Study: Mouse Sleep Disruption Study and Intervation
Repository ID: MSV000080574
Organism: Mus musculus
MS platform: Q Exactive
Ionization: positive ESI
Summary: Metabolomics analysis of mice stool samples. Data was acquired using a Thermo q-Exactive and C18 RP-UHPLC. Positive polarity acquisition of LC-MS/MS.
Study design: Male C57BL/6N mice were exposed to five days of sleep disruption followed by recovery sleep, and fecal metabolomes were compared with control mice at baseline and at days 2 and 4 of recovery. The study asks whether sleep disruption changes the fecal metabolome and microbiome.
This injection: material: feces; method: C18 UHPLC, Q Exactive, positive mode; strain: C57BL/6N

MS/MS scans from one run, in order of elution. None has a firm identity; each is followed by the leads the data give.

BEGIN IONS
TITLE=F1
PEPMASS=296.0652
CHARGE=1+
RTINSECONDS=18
296.066 23 C8H20KNO6P+ precursor
278.123 11
236.992 25 C5H11KO6P+ (loss of C3H9N)
207.051 27
200.044 14
198.047 11
191.039 21
182.033 9
175.045 14
168.065 17 C8H10NO3+ (loss of H10KO3P)
161.029 13
158.996 16
152.057 39
136.076 15 C8H10NO+ (loss of H10KO5P)
130.086 45
116.071 17 C5H10NO2+ (loss of C3H10KO4P)
115.039 9 C5H7O3+ (loss of C3H13KNO3P)
104.107 90 C5H14NO+ choline
97.028 19 C5H5O2+ (loss of C3H15KNO4P)
86.096 25 C5H12N+
85.028 19 C4H5O2+
84.081 100 C5H10N+
84.044 9 C4H6NO+
81.034 10 C5H5O+
73.029 31 C3H5O2+
72.081 16 C4H10N+
70.065 23 C4H8N+
69.034 9 C4H5O+
END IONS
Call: [M+K]+ of C8H20NO6P, probably Glycero-3-phosphocholine, C[N+](C)(C)CCOP(=O)([O-])OCC(O)CO. Likely class: Glycerophospholipids. A better scan would help confirm this. Confidence 0.89.
Possible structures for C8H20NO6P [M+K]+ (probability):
  Glycero-3-phosphocholine, C[N+](C)(C)CCOP(=O)([O-])OCC(O)CO (89%)
  not listed (11%)

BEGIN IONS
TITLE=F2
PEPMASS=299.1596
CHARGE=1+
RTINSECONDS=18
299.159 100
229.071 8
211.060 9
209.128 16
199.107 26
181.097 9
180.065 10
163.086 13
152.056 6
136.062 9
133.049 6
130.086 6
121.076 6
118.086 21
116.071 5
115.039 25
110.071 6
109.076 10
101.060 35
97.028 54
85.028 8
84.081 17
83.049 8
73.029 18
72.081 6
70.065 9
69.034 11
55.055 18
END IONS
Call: Fragments with one fitting formula: 118.086 C5H12NO2+, 116.071 C5H10NO2+, 115.039 C5H7O3+, 109.076 C6H9N2+, 85.028 C4H5O2+, 84.081 C5H10N+, 73.029 C3H5O2+, 72.081 C4H10N+, 70.065 C4H8N+, 55.055 C4H7+. Commonly read as 84.081 (lysine or pipecolate immonium), 70.065 (proline immonium), though other structures fit. Candidate ion formulas, none certain: C14H23N2O5+ 0.43. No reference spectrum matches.

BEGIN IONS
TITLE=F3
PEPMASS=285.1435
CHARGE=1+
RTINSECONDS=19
285.144 50 C13H21N2O5+ precursor
268.125 4
240.134 4
196.108 9
195.113 5 C10H15N2O2+ (loss of C3H6O3)
185.092 18 C8H13N2O3+ (loss of C5H8O2)
176.098 4
167.081 6 C8H11N2O2+ (loss of C5H10O3)
156.077 5
153.061 7
152.057 100
150.058 5
149.071 5 C8H9N2O+ (loss of C5H12O4)
148.060 5 C5H10NO4+ (loss of C8H11NO)
137.046 9 C4H9O5+ (loss of C9H12N2)
132.065 5 C5H10NO3+ (loss of C8H11NO2)
130.086 6
123.055 4 C6H7N2O+ (loss of C7H14O4)
116.071 5 C5H10NO2+ (loss of C8H11NO3)
110.071 17
101.060 23 C5H9O2+ (loss of C8H12N2O3)
95.060 5 C5H7N2+ (loss of C8H14O5)
85.028 4 C4H5O2+
84.081 16 C5H10N+
84.044 5 C4H6NO+
83.049 6 C5H7O+
70.065 13 C4H8N+
55.055 11 C4H7+
END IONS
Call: Ion formula probably C13H21N2O5+. A better scan would help confirm this. Confidence 0.71.

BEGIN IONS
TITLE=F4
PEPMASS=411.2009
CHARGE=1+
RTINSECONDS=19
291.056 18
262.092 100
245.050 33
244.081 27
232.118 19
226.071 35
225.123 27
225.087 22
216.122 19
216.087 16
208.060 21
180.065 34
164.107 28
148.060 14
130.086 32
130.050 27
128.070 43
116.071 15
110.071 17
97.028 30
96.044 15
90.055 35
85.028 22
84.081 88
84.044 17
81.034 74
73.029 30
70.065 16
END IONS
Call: Fragments with one fitting formula: 130.050 C5H8NO3+, 116.071 C5H10NO2+, 90.055 C3H8NO2+, 85.028 C4H5O2+, 84.081 C5H10N+, 84.044 C4H6NO+, 73.029 C3H5O2+, 70.065 C4H8N+. Commonly read as 84.081 (lysine or pipecolate immonium), 84.044 (glutamate or glutamine fragment), 70.065 (proline immonium), though other structures fit. No confident formula. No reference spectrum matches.

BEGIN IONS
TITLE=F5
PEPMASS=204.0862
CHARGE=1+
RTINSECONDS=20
204.086 33 C8H14NO5+ precursor
186.112 28
186.076 33 C8H12NO4+ (loss of H2O)
168.065 15 C8H10NO3+ (loss of 2 H2O)
159.113 40
158.081 37 C7H12NO3+ (loss of CH2O2)
144.065 49 C6H10NO3+ (loss of C2H4O2)
140.070 19 C7H10NO2+ (loss of CH2O2 + H2O)
138.055 100 C7H8NO2+ (loss of CH6O3)
131.058 9
130.086 14
126.055 62 C6H8NO2+ (loss of C2H6O3)
123.079 12
118.086 55 C5H12NO2+ (loss of C3H2O3)
116.070 47 C5H10NO2+ (loss of C3H4O3)
112.087 17
100.076 16 C5H10NO+ (loss of C3H4O4)
98.060 20 C5H8NO+ (loss of C3H6O4)
97.028 12 C5H5O2+ (loss of C3H9NO3)
96.044 15 C5H6NO+ (loss of C3H8O4)
87.044 18 C4H7O2+ (loss of C4H7NO3)
86.096 13 C5H12N+ (loss of C3H2O5)
85.028 11 C4H5O2+ (loss of C4H9NO3)
84.081 40 C5H10N+ (loss of C3H4O5)
84.044 41 C4H6NO+ (loss of C4H8O4)
72.081 95 C4H10N+ (loss of C4H4O5)
70.065 59 C4H8N+ (loss of C4H6O5)
60.045 87 C2H6NO+ (loss of C6H8O4)
END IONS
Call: [M+H-H2O]+ of C8H15NO6; a weak lead is N-acetylglucosamine, CC(=O)NC1C(O)OC(CO)C(O)C1O or something close to it. Likely class: Organooxygen compounds. Confidence 0.64.
Possible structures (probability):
  N-acetylglucosamine, CC(=O)NC1C(O)OC(CO)C(O)C1O as [M+H-H2O]+ (23%)
  CC(=O)NC1C2COC(O2)C(O)C1O as [M+H]+ (3%)
  not listed (74%)

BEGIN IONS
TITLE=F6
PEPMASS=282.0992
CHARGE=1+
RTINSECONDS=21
265.093 9
264.089 69 C10H18NO5S+ (loss of H2O)
263.132 7
247.082 13
246.079 100 C10H16NO4S+ (loss of 2 H2O)
228.069 10 C10H14NO3S+ (loss of 3 H2O)
218.084 31 C9H16NO3S+ (loss of CH2O2 + H2O)
200.074 36 C9H14NO2S+ (loss of CH6O4)
190.071 23 C7H12NO5+ (loss of C3H8OS)
182.063 24 C9H12NOS+ (loss of CH8O5)
172.060 9 C7H10NO4+ (loss of C3H10O2S)
170.081 13 C8H12NO3+ (loss of C2H8O3S)
154.050 19 C7H8NO3+ (loss of C3H12O3S)
150.058 21 C5H12NO2S+ (loss of C5H8O4)
136.076 10 C8H10NO+ (loss of C2H10O5S)
134.060 12 C8H8NO+ (loss of C2H12O5S)
133.032 60 C5H9O2S+ (loss of C5H11NO4)
131.058 14
130.086 25
114.055 8 C5H8NO2+ (loss of C5H12O4S)
108.044 7 C6H6NO+ (loss of C4H14O5S)
104.053 33 C4H10NS+ (loss of C6H10O6)
88.039 18 C3H6NO2+ (loss of C7H14O4S)
84.081 36 C5H10N+ (loss of C5H10O6S)
81.034 30 C5H5O+
75.026 9 C3H7S+
61.011 12 C2H5S+
56.050 11 C3H6N+
END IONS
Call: C10H20NO6S+; most likely C10H19NO6S as [M+H]+. No structure assigned. Confidence 0.86.
Possible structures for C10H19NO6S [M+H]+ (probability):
  CSCCC(NCC(=O)C(O)C(O)CO)C(=O)O (12%)
  not listed (88%)

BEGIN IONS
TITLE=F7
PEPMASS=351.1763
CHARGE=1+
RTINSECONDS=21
334.112 17
333.165 19 C14H25N2O7+ (loss of H2O)
316.102 39
315.154 33 C14H23N2O6+ (loss of 2 H2O)
298.146 18
297.143 100 C14H21N2O5+ (loss of 3 H2O)
267.133 58 C13H19N2O4+ (loss of CH8O4)
206.067 20 C7H12NO6+ (loss of C7H15NO2)
200.128 19 C10H18NO3+ (loss of C4H9NO5)
196.060 41
186.112 36 C9H16NO3+ (loss of C5H11NO5)
182.045 23 C8H8NO4+ (loss of C6H19NO4)
179.034 87 C9H7O4+ (loss of C5H20N2O4)
178.072 25 C6H12NO5+ (loss of C8H15NO3)
178.049 29 C9H8NO3+ (loss of C5H19NO5)
168.065 20 C8H10NO3+ (loss of C6H17NO5)
164.107 18 C10H14NO+ (loss of C4H13NO7)
151.039 39 C8H7O3+
150.091 55 C9H12NO+
150.055 23 C8H8NO2+
130.086 20
122.060 17 C7H8NO+
110.071 19
86.096 19 C5H12N+
84.081 49 C5H10N+
72.081 42 C4H10N+
70.065 27 C4H8N+
60.045 18 C2H6NO+
END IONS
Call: C14H27N2O8+; most likely C14H26N2O8 as [M+H]+. No structure assigned. A better scan would help confirm this. Confidence 0.85.

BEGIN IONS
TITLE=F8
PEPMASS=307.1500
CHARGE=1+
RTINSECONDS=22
307.151 15 C12H23N2O7+ precursor
290.122 80 C12H20NO7+ (loss of NH3)
289.139 21 C12H21N2O6+ (loss of H2O)
272.112 63 C12H18NO6+ (loss of H2O + NH3)
262.128 31 C11H20NO6+ (loss of CH3NO)
253.118 55 C12H17N2O4+ (loss of 3 H2O)
244.117 52 C11H18NO5+ (loss of CH5NO2)
237.087 29 C11H13N2O4+ (loss of CH10O3)
223.144 18
210.112 28 C11H16NO3+ (loss of CH7NO4)
186.112 18 C9H16NO3+ (loss of C3H7NO4)
164.107 34 C10H14NO+ (loss of C2H9NO6)
159.113 25 C7H15N2O2+ (loss of C5H8O5)
158.081 21 C7H12NO3+ (loss of C5H11NO4)
150.091 29 C9H12NO+ (loss of C3H11NO6)
132.102 13 C6H14NO2+ (loss of C6H9NO5)
130.086 45
128.107 15 C7H14NO+ (loss of C5H9NO6)
112.050 92
110.071 15
97.028 34 C5H5O2+
96.044 16 C5H6NO+
86.096 48 C5H12N+
84.081 100 C5H10N+
81.034 20 C5H5O+
72.081 34 C4H10N+
70.065 47 C4H8N+
69.034 16 C4H5O+
END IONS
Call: C12H23N2O7+; most likely C12H22N2O7 as [M+H]+. No structure assigned. Likely class: Carboxylic acids and derivatives. Confidence 0.90.

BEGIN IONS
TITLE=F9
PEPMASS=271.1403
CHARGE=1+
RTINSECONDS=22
271.140 100 C11H19N4O4+ precursor
254.112 6 C11H16N3O4+ (loss of NH3)
253.130 13 C11H17N4O3+ (loss of H2O)
242.113 4 C10H16N3O4+ (loss of CH3N)
229.129 36 C9H17N4O3+ (loss of C2H2O)
212.103 8 C9H14N3O3+ (loss of C2H5NO)
211.119 4 C9H15N4O2+ (loss of C2H4O2)
184.108 6 C8H14N3O2+ (loss of C3H5NO2)
171.076 4 C7H11N2O3+ (loss of C4H8N2O)
168.113 5 C8H14N3O+ (loss of C3H5NO3)
167.101 7
166.097 72 C8H12N3O+ (loss of C3H7NO3)
158.081 10 C7H12NO3+ (loss of C4H7N3O)
140.034 39 C6H6NO3+ (loss of C5H13N3O)
139.086 5 C7H11N2O+ (loss of C4H8N2O3)
138.102 5 C7H12N3+ (loss of C4H7NO4)
138.050 9
137.046 11 C5H5N4O+ (loss of C6H14O3)
122.071 13 C6H8N3+ (loss of C5H11NO4)
116.070 19 C5H10NO2+ (loss of C6H9N3O2)
114.066 19 C4H8N3O+ (loss of C7H11NO3)
112.076 4 C6H10NO+ (loss of C5H9N3O3)
110.071 7 C5H8N3+ (loss of C6H11NO4)
110.060 6 C6H8NO+ (loss of C5H11N3O3)
85.065 8 C5H9O+ (loss of C6H10N4O3)
84.081 14 C5H10N+ (loss of C6H9N3O4)
72.081 4 C4H10N+ (loss of C7H9N3O4)
70.065 27 C4H8N+
END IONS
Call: Tentatively CC(=O)NC(CCCNc1nc(O)c(C)[nH]1)C(=O)O (C11H18N4O4, [M+H]+). Likely class: Carboxylic acids and derivatives. Confidence 0.66.
Possible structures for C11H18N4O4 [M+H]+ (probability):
  CC(=O)NC(CCCNc1nc(O)c(C)[nH]1)C(=O)O (66%)
  not listed (34%)

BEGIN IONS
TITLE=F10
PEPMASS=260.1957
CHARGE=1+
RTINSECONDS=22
260.196 18 C12H26N3O3+ precursor
243.169 10 C12H23N2O3+ (loss of NH3)
243.133 3
242.102 3
215.139 2
213.123 4
171.113 3
148.060 12
147.113 12 C6H15N2O2+ (loss of C6H11NO)
147.076 25 C5H11N2O3+ (loss of C7H15N)
146.092 3
143.118 8 C7H15N2O+ (loss of C5H11NO2)
130.086 11
130.050 16 C5H8NO3+ (loss of C7H18N2)
129.102 20 C6H13N2O+ (loss of C6H13NO2)
128.071 3
116.070 3
101.107 4
86.096 77 C5H12N+ (loss of C7H14N2O3)
85.084 5
84.081 100 C5H10N+ (loss of C7H16N2O3)
84.044 5 C4H6NO+ (loss of C8H20N2O2)
72.081 8 C4H10N+ (loss of C8H16N2O3)
70.065 4
69.070 3
END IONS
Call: Likely H-Lys-Leu-OH, CC(C)CC(NC(=O)C(N)CCCCN)C(=O)O or a close isomer (C12H25N3O3, [M+H]+). Confidence 0.74.
Possible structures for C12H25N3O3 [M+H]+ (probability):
  Lysyl-Isoleucine, CCC(C)C(NC(=O)C(N)CCCCN)C(=O)O (9%)
  isoleucyl-lysine, CCC(C)C(N)C(=O)NC(CCCCN)C(=O)O (5%)
  H-Lys-Leu-OH, CC(C)CC(NC(=O)C(N)CCCCN)C(=O)O (5%)
  6-amino-2-(2-aminohexanoylamino)hexanoic acid, CCCCC(N)C(=O)NC(CCCCN)C(=O)O (3%)
  not listed (78%)

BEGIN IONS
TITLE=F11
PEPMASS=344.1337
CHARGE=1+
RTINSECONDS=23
327.125 19
326.123 100 C15H20NO7+ (loss of H2O)
309.114 11
308.112 63 C15H18NO6+ (loss of 2 H2O)
281.120 8
280.117 47 C14H18NO5+ (loss of CH2O2 + H2O)
260.091 13 C14H14NO4+ (loss of CH8O4)
194.081 17 C10H12NO3+ (loss of C5H10O5)
182.081 38 C9H12NO3+ (loss of C6H10O5)
165.054 41 C9H9O3+ (loss of C6H13NO5)
148.075 34 C9H10NO+ (loss of C6H12O7)
147.076 15
147.044 12 C9H7O2+ (loss of C6H15NO6)
144.065 11 C6H10NO3+
136.076 37 C8H10NO+
130.050 9 C5H8NO3+
129.102 11
127.039 14 C6H7O3+
123.044 16 C7H7O2+
116.070 19 C5H10NO2+
107.049 12 C7H7O+
97.028 15 C5H5O2+
86.096 10 C5H12N+
85.028 8 C4H5O2+
84.081 31 C5H10N+
81.034 8 C5H5O+
72.081 13 C4H10N+
70.065 27 C4H8N+
END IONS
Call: Likely N-Fructosyl tyrosine, O=C(O)C(Cc1ccc(O)cc1)NCC1(O)OC(CO)C(O)C1O or a close isomer (C15H21NO8, [M+H]+). Likely class: Carboxylic acids and derivatives. Confidence 0.88.
Possible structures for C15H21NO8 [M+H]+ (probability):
  N-Fructosyl tyrosine, O=C(O)C(Cc1ccc(O)cc1)NCC1(O)OC(CO)C(O)C1O (27%)
  N-(1-deoxy-fructopyranos-1-yl)-tyrosine betaine, O=C(O)C(Cc1ccc(O)cc1)NCC1(O)OCC(O)C(O)C1O (15%)
  O=C(O)C(Cc1ccc(O)cc1)NCC(=O)C(O)C(O)C(O)CO (3%)
  not listed (55%)

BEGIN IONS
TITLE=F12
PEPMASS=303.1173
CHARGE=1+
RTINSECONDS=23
303.117 34 C12H19N2O7+ precursor
285.143 8
257.113 52 C11H17N2O5+ (loss of CH2O2)
256.129 8
239.102 12 C11H15N2O4+ (loss of CH2O2 + H2O)
221.092 10 C11H13N2O3+ (loss of CH6O4)
199.144 13
194.081 16 C10H12NO3+ (loss of C2H7NO4)
187.107 9 C8H15N2O3+ (loss of C4H4O4)
183.113 9 C9H15N2O2+ (loss of C3H4O5)
176.070 9 C10H10NO2+ (loss of C2H9NO5)
171.149 29 C9H19N2O+ (loss of C3O6)
158.092 9
148.060 12 C5H10NO4+ (loss of C7H9NO3)
147.113 23 C6H15N2O2+ (loss of C6H4O5)
143.118 20 C7H15N2O+ (loss of C5H4O6)
133.060 16 C4H9N2O3+ (loss of C8H10O4)
130.086 22
130.050 10 C5H8NO3+ (loss of C7H11NO4)
129.102 29 C6H13N2O+ (loss of C6H6O6)
116.070 27 C5H10NO2+ (loss of C7H9NO5)
110.071 24
89.042 12
86.096 60 C5H12N+
84.081 93 C5H10N+
84.044 10 C4H6NO+
72.081 100 C4H10N+
70.065 35 C4H8N+
END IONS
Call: C12H19N2O7+; most likely C12H18N2O7 as [M+H]+. No structure assigned. Confidence 0.82.

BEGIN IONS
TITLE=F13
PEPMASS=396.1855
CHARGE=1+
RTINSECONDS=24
379.179 2
378.176 10 C16H28NO9+ (loss of H2O)
332.169 5 C15H26NO7+ (loss of CH2O2 + H2O)
311.159 4
264.144 6 C11H22NO6+ (loss of C5H8O4)
247.136 14
246.133 100 C11H20NO5+ (loss of C5H10O5)
229.126 3
228.123 22 C11H18NO4+ (loss of C5H12O6)
218.139 17 C10H20NO4+ (loss of C6H10O6)
210.112 6 C11H16NO3+ (loss of C5H14O7)
201.131 6
200.128 49 C10H18NO3+ (loss of C6H12O7)
190.071 2
182.117 6 C10H16NO2+
164.107 4 C10H14NO+
144.102 7 C7H14NO2+
132.102 6 C6H14NO2+
131.057 5
115.039 5 C5H7O3+
97.028 3
88.039 7 C3H6NO2+
87.031 2
86.096 16 C5H12N+
85.028 3
84.081 3
73.029 14 C3H5O2+
57.034 6 C3H5O+
END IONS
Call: C16H30NO10+; most likely C16H29NO10 as [M+H]+. No structure assigned. Confidence 0.80.

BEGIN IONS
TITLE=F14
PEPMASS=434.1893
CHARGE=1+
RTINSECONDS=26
434.189 100 C17H32N5O4S2+ precursor
416.177 7 C17H30N5O3S2+ (loss of H2O)
392.178 4 C15H30N5O3S2+ (loss of C2H2O)
323.157 11 C12H27N4O2S2+ (loss of C5H5NO2)
306.129 5
272.142 5 C12H22N3O2S+ (loss of C5H10N2O2S)
257.197 5 C12H25N4O2+ (loss of C5H7NO2S2)
240.171 4 C12H22N3O2+ (loss of C5H10N2O2S2)
235.057 5
201.069 27
196.096 11 C10H14NO3+
183.113 6 C9H15N2O2+
169.097 43 C8H13N2O2+
159.058 4 C6H11N2OS+
151.086 4 C8H11N2O+
137.046 9
130.086 4
129.139 4 C7H17N2+
127.086 16 C6H11N2O+
116.070 4 C5H10NO2+
112.112 5 C7H14N+
112.039 5 C5H6NO2+
110.096 3 C7H12N+
96.044 3 C5H6NO+
86.096 8 C5H12N+
84.081 14 C5H10N+
72.081 25 C4H10N+
70.065 12 C4H8N+
END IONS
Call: C17H32N5O4S2+; most likely C17H31N5O4S2 as [M+H]+. No structure assigned. A better scan would help confirm this. Confidence 0.81.

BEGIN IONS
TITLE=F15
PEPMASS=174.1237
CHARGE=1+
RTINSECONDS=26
174.124 100 C7H16N3O2+ precursor
156.065 4
146.961 6
143.081 7 C6H11N2O2+ (loss of CH5N)
132.102 8 C6H14NO2+ (loss of CH2N2)
129.102 32 C6H13N2O+ (loss of CH3NO)
128.951 11
128.070 12 C6H10NO2+ (loss of CH6N2)
118.086 23 C5H12NO2+ (loss of C2H4N2)
116.070 5 C5H10NO2+ (loss of C2H6N2)
105.935 4
104.070 17 C4H10NO2+ (loss of C3H6N2)
97.028 4
87.044 25 C4H7O2+ (loss of C3H9N3)
86.096 36 C5H12N+ (loss of C2H4N2O2)
86.060 5 C4H8NO+ (loss of C3H8N2O)
85.028 14 C4H5O2+ (loss of C3H11N3)
84.081 12 C5H10N+ (loss of C2H6N2O2)
84.044 4 C4H6NO+ (loss of C3H10N2O)
72.081 33 C4H10N+ (loss of C3H6N2O2)
71.061 19 C3H7N2+ (loss of C4H9NO2)
70.065 14 C4H8N+ (loss of C3H8N2O2)
69.034 4 C4H5O+ (loss of C3H11N3O)
60.081 12 C3H10N+ (loss of C4H6N2O2)
60.056 6
60.045 6 C2H6NO+ (loss of C5H10N2O)
58.066 4 C3H8N+ (loss of C4H8N2O2)
57.045 16 C2H5N2+ (loss of C5H11NO2)
END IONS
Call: C7H16N3O2+; most likely C7H15N3O2 as [M+H]+. No structure assigned. Likely class: Carboxylic acids and derivatives. Confidence 0.78.
Possible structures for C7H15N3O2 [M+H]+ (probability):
  CN=C(N)NC(C(=O)O)C(C)C (in silico) (5%)
  CN=C(NC)NCCCC(=O)O (in silico) (4%)
  NIO, CC(=N)NCCCC(N)C(=O)O (4%)
  not listed (87%)

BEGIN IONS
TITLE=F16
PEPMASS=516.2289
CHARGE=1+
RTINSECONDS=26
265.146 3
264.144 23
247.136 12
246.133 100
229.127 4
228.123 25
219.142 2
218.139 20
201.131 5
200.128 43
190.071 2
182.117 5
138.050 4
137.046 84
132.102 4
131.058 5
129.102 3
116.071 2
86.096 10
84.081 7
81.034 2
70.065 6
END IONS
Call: Fragments with one fitting formula: 86.096 C5H12N+, 84.081 C5H10N+, 70.065 C4H8N+. No confident formula. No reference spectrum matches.

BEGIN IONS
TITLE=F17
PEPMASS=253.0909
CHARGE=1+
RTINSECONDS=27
208.096 4
208.061 5
207.076 6
195.113 7
182.081 6 C9H12NO3+ (loss of CHN3O)
172.039 4
165.055 4
161.071 5 C9H9N2O+ (loss of CH4N2O3)
153.102 3
152.070 4
138.050 5
137.046 100 C5H5N4O+ (loss of C5H8O3)
136.075 7 C8H10NO+ (loss of C2H3N3O3)
136.062 19 C4H10NO4+ (loss of C6H3N3)
121.084 4
120.081 46
118.065 4
117.054 4
101.060 5 C5H9O2+ (loss of C5H4N4O2)
86.096 5
84.081 8 C5H10N+ (loss of C5H3N3O4)
72.081 2
70.065 3
55.055 2
END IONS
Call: [M+H]+ of C10H12N4O4, probably Deoxyinosine, O=c1[nH]cnc2c1ncn2C1CC(O)C(CO)O1. Likely class: Purine nucleosides. Confidence 0.72.
Possible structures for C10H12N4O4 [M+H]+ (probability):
  Deoxyinosine, O=c1[nH]cnc2c1ncn2C1CC(O)C(CO)O1 (72%)
  not listed (28%)

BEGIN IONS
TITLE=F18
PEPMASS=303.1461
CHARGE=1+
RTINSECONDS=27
285.131 7
267.134 5
257.138 5 C14H17N4O+ (loss of CH2O2)
256.075 4
187.071 6
171.113 7 C8H15N2O2+ (loss of C7H4N2O)
159.076 8 C6H11N2O3+ (loss of C9H8N2)
158.092 7 C6H12N3O2+ (loss of C9H7NO)
156.077 9 C6H10N3O2+ (loss of C9H9NO)
143.118 33 C7H15N2O+ (loss of C8H4N2O2)
141.066 8 C6H9N2O2+ (loss of C9H10N2O)
138.066 5 C6H8N3O+ (loss of C9H11NO2)
133.061 7 C4H9N2O3+ (loss of C11H10N2)
130.086 5
129.102 6 C6H13N2O+ (loss of C9H6N2O2)
120.081 3
118.086 8 C5H12NO2+ (loss of C10H7N3O)
116.071 10 C5H10NO2+ (loss of C10H9N3O)
111.074 5
110.071 100 C5H8N3+ (loss of C10H11NO3)
102.055 3
86.096 29 C5H12N+
84.081 23 C5H10N+
84.044 6 C4H6NO+
83.060 4
75.056 4
72.081 20 C4H10N+
70.065 12 C4H8N+
END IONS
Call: [M+H]+ of C15H18N4O3; a weak lead is Histidinyl-Phenylalanine, NC(Cc1cnc[nH]1)C(=O)NC(Cc1ccccc1)C(=O)O or something close to it. Confidence 0.51.
Possible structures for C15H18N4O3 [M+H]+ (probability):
  Histidinyl-Phenylalanine, NC(Cc1cnc[nH]1)C(=O)NC(Cc1ccccc1)C(=O)O (34%)
  Phe-his, NC(Cc1ccccc1)C(=O)NC(Cc1cnc[nH]1)C(=O)O (5%)
  not listed (61%)

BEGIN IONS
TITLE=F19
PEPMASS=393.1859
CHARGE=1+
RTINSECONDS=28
376.123 12
358.112 11
357.165 16 C16H25N2O7+ (loss of 2 H2O)
340.157 20
339.155 100 C16H23N2O6+ (loss of 3 H2O)
338.169 13
238.071 9
226.071 12
200.128 45 C10H18NO3+ (loss of C6H11NO6)
196.060 18 C9H10NO4+ (loss of C7H19NO5)
182.117 9 C10H16NO2+
179.034 48 C9H7O4+
178.050 18 C9H8NO3+
166.122 10 C10H16NO+
164.107 61 C10H14NO+
151.039 19 C8H7O3+
150.055 13 C8H8NO2+
148.060 8 C5H10NO4+
122.060 8 C7H8NO+
116.071 7 C5H10NO2+
96.044 13 C5H6NO+
86.096 36 C5H12N+
84.081 30 C5H10N+
84.044 12 C4H6NO+
81.034 18 C5H5O+
72.081 9 C4H10N+
70.065 14 C4H8N+
60.045 10 C2H6NO+
END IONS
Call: Ion formula probably C16H29N2O9+. Confidence 0.59.
Possible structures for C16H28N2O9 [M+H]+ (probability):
  CCCCC(=O)NCC(O)C(O)C1OC(O)(C(=O)O)CC(O)C1NC(C)=O (19%)
  CCC(C)C(=O)NCC(O)C(O)C1OC(O)(C(=O)O)CC(O)C1NC(C)=O (5%)
  not listed (76%)
